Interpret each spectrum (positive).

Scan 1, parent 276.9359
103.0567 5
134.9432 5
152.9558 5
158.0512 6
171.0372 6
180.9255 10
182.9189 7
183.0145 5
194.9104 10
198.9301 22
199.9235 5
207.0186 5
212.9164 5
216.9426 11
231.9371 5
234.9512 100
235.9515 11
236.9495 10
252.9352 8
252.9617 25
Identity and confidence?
Likely inorganic or metal-containing ion. It comes off at 192 s.

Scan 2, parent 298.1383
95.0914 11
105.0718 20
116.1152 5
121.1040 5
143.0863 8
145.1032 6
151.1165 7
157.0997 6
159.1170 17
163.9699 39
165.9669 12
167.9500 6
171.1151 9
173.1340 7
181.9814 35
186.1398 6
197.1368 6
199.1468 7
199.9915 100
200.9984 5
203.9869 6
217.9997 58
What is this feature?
Formula: undetermined. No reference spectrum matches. It comes off at 259 s.

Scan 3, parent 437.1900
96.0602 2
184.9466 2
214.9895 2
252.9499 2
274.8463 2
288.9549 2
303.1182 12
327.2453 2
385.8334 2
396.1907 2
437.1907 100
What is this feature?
Ion formula probably C24H30NaO6+. A better scan would help confirm this. It comes off at 360 s.

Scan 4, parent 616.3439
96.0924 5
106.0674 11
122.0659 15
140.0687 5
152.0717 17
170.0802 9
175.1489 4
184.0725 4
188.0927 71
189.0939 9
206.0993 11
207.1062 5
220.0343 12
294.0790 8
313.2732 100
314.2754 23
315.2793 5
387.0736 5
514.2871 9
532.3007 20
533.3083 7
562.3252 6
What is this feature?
C27H55NO12P+; most likely C27H54NO12P as [M+H]+. No structure assigned. It comes off at 381 s.
Ranked candidates for C27H54NO12P [M+H]+: CCCCCCCCCCCCCCCC(=O)OCC(O)COP(=O)(O)OCCNCC1(O)OCC(O)C(O)C1O (0.41) | CCCCCCCCCCCCCCCC(=O)OC(CO)COP(=O)(O)OCCNCC1(O)OCC(O)C(O)C1O (0.13) | not listed (0.46)
Annotated peaks: 152.0717: C8H10NO2+ | 170.0802: C8H12NO3+ | 175.1489: C13H19+ | 188.0927: C8H14NO4+ | 313.2732: C19H37O3+ | 533.3083: C23H50O11P+ loss of C4H5NO

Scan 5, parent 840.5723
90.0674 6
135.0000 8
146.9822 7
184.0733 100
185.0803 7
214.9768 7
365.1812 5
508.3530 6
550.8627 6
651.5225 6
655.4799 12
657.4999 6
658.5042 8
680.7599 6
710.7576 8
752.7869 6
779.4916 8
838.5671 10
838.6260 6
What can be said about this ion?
Likely the lipid PC 38:5;O2 (C46H82NO10P, [M+H]+). It comes off at 469 s.
Annotated peaks: 185.0803: C9H13O4+

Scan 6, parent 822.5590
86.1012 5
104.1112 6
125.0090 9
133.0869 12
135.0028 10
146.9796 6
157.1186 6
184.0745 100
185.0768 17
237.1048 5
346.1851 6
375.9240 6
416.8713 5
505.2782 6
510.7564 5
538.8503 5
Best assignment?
Likely the lipid PC 38:6;O (C46H80NO9P, [M+H]+). It comes off at 490 s.
Annotated peaks: 125.0090: C2H5O6+

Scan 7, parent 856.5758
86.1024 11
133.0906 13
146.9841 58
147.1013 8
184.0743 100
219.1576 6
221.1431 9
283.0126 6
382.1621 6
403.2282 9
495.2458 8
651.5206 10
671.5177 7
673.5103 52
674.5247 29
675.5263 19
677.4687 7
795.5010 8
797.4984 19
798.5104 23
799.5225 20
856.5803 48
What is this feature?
Ion formula C48H84NNaO8P+; adduct and structure open. Class: Glycerophospholipids. A better scan would help confirm this. It comes off at 532 s.
Annotated peaks: 146.9841: C4H4O4P+ | 147.1013: C7H15O3+ | 495.2458: C24H41NaO7P+ | 677.4687: C41H67NaO4P+ loss of C7H17NO4 | 798.5104: C44H74NNaO8P+ loss of C4H10 | 799.5225: C45H77NaO8P+ loss of C3H7N | 856.5803: C48H84NNaO8P+ precursor

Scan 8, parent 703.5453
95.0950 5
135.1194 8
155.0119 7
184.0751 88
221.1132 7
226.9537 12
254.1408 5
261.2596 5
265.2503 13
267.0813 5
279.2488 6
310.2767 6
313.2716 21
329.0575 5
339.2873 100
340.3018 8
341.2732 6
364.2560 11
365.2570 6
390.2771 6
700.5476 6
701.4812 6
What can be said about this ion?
Ion formula probably C39H77NO7P+. What was isolated is the M+1 isotope of that ion. It comes off at 585 s.

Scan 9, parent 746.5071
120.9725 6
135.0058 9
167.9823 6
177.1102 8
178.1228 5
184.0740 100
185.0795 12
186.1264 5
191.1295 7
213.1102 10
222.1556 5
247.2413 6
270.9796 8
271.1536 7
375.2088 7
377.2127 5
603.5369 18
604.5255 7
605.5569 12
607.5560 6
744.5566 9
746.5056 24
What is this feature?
Ion formula probably C43H73NO7P+. Class: Glycerophospholipids. It comes off at 589 s.
Annotated peaks: 178.1228: C11H16NO+ | 191.1295: C9H19O4+ | 247.2413: C18H31+ | 377.2127: C25H29O3+ | 603.5369: C39H71O4+ loss of C4H2NO3P | 605.5569: C42H71NO+• | 746.5056: C43H73NO7P+ precursor

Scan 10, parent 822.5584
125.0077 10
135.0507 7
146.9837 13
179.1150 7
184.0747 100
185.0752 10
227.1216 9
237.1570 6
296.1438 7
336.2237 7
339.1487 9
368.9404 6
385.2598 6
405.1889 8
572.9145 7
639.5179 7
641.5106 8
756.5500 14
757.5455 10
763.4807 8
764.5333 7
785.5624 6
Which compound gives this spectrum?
C46H81NO9P+; most likely C46H80NO9P as [M+H]+. No structure assigned. It comes off at 590 s.
Annotated peaks: 125.0077: C2H5O6+ | 146.9837: C4H4O4P+ | 385.2598: C21H37O6+ | 756.5500: C42H79NO8P+ loss of C4H2O

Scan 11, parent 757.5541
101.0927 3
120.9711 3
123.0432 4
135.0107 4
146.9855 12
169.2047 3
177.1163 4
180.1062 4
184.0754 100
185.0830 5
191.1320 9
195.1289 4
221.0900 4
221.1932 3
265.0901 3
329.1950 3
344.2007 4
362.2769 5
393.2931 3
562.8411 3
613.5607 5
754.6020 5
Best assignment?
Likely the lipid PC 34:3 (C42H78NO8P, [M+H]+). What was isolated is the M+1 isotope of that ion. It comes off at 592 s.

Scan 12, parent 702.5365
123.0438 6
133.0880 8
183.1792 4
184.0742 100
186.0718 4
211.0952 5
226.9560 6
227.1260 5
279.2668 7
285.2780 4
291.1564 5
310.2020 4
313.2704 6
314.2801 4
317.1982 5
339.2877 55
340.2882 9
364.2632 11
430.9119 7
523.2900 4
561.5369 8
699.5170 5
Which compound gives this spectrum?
Ion formula probably C39H77NO7P+. Class: Glycerophospholipids. It comes off at 604 s.
Annotated peaks: 123.0438: C7H7O2+ | 211.0952: C11H15O4+ | 279.2668: C19H35O+ | 285.2780: C18H37O2+ | 310.2020: C17H28NO4+ | 339.2877: C21H39O3+ | 561.5369: C34H74O3P+ loss of C5H3NO4

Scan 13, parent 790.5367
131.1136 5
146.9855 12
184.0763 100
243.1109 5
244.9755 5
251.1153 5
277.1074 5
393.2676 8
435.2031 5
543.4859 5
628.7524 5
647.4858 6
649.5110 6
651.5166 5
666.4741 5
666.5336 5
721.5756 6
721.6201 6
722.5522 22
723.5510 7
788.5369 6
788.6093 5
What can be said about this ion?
Ion formula probably C45H77NO8P+. Class: Glycerophospholipids. It comes off at 631 s.
Annotated peaks: 146.9855: C4H4O4P+ | 277.1074: C15H17O5+

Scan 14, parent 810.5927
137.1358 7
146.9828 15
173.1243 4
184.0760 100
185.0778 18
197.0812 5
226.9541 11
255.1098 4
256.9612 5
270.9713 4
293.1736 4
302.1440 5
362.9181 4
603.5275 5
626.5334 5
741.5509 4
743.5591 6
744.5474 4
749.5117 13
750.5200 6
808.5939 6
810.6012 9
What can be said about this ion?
Likely the lipid PC 38:4 (C46H84NO8P, [M+H]+). It comes off at 653 s.
Annotated peaks: 197.0812: C10H13O4+ | 293.1736: C17H25O4+ | 743.5591: C42H80O8P+ loss of C4H5N

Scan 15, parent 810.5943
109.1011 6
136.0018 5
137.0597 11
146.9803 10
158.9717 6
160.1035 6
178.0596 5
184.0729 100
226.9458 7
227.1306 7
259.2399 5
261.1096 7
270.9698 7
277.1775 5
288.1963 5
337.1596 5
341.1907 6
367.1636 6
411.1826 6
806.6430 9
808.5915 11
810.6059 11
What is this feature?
C46H85NO8P+; most likely C46H84NO8P as [M+H]+. No structure assigned. It comes off at 686 s.
Annotated peaks: 109.1011: C8H13+ | 137.0597: C8H9O2+ | 261.1096: C8H22O7P+ | 288.1963: C18H26NO2+ | 337.1596: C25H21O+ | 810.6059: C46H85NO8P+ precursor

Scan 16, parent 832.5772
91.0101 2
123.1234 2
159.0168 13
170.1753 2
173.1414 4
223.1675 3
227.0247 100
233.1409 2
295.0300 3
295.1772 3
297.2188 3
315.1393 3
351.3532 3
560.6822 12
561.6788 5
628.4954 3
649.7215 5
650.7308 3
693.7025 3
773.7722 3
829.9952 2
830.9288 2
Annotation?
Likely the lipid PC 38:4 (C46H84NO8P, [M+Na]+). This ion alone may not settle the call. It comes off at 717 s.
Annotated peaks: 159.0168: C5H5NO5+•

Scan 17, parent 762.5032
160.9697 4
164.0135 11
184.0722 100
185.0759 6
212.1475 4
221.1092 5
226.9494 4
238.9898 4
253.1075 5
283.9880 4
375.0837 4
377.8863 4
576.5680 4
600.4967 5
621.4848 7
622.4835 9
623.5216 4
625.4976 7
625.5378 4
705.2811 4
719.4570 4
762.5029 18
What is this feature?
Ion formula probably C43H73NO8P+. Class: Glycerophospholipids. It comes off at 787 s.
Annotated peaks: 253.1075: C13H17O5+ | 625.4976: C37H70O5P+ loss of C6H3NO3 | 762.5029: C43H73NO8P+ precursor

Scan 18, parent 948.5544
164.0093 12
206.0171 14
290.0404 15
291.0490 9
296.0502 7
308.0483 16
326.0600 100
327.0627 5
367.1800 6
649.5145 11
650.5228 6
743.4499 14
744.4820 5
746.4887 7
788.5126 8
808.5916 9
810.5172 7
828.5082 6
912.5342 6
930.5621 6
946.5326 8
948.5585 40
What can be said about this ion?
C49H84NNaO13P+; most likely C49H84NO13P as [M+Na]+. No structure assigned. This ion alone may not settle the call. It comes off at 789 s.
Annotated peaks: 164.0093: C2H8NNaO4P+ | 290.0404: C8H14NNaO7P+ | 948.5585: C49H84NNaO13P+ precursor

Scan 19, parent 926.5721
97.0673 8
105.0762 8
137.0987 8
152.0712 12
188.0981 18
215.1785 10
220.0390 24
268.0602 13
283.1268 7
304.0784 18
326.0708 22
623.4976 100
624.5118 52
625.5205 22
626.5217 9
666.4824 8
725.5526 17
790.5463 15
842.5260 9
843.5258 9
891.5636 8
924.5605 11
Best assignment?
Ion formula probably C49H85NO13P+. It comes off at 791 s.
Annotated peaks: 152.0712: C8H10NO2+ | 215.1785: C16H23+ | 624.5118: C37H71NO4P+

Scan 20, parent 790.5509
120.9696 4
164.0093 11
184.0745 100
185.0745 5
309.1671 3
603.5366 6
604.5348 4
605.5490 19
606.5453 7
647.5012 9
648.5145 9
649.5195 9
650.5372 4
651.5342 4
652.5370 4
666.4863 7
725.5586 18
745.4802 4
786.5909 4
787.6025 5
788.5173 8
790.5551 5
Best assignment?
Ion formula probably C42H81NO10P+. It comes off at 792 s.
Annotated peaks: 603.5366: C39H71O4+ loss of C3H10NO6P | 605.5490: C39H73O4+ loss of C3H8NO6P | 606.5453: C38H72NO4+ loss of C4H9O6P | 647.5012: C36H72O7P+ loss of C6H9NO3 | 648.5145: C39H71NO4P+ loss of C3H10O6 | 649.5195: C36H74O7P+ loss of C6H7NO3 | 790.5551: C42H81NO10P+ precursor

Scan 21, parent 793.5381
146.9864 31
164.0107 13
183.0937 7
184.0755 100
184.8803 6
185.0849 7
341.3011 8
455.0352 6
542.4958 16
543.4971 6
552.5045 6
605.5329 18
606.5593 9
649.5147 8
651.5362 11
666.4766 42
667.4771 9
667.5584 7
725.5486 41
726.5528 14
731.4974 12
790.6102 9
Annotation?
A weak lead: PC 36:7, C44H74NO8P, [M+NH4]+. A better scan would help confirm this. It comes off at 794 s.
Annotated peaks: 164.0107: C4H7NO4P+ | 542.4958: C36H64NO2+ | 606.5593: C42H72NO+ loss of C2H6NO7P | 731.4974: C43H72O7P+ loss of CH6N2O

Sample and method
Sample origin: Mus musculus
Acquired on: maXis 4G
Preparation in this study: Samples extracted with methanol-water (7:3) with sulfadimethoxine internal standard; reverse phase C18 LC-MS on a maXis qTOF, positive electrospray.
Treatment: PLT bile acid gavage
Material: gallbladder
Extract: methanol-water (7:3)
Study: Bile acids gavage experiment
